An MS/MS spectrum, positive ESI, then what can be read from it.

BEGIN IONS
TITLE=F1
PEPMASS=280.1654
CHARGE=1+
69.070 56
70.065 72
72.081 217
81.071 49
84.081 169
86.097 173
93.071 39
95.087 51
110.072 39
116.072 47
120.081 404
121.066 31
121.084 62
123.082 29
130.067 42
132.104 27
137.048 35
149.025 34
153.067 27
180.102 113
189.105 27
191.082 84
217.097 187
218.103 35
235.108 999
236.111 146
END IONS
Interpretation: Ion formula probably C14H22N3O3+. This scan alone may not settle the call. tR 2.5 min.

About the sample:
Organism: Mus musculus
Mass spectrometer: Q-Exactive
Study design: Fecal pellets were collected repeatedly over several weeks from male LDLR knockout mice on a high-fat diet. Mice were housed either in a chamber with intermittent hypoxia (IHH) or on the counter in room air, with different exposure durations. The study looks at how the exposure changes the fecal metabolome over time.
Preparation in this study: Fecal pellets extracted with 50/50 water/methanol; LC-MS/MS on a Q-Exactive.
Setting: In chamber
Latitude and longitude as deposited: 32.84 N, 117.26 W
Genotype: LDLR knockout
Time: collection 1
Material: feces
Dose: 4 weeks
Extract: 50/50 water/methanol
Cage: 10
Medium: high-fat diet
Treatment: intermittent hypoxia (IHH)
Data set: Mouse Fecal Metabolites
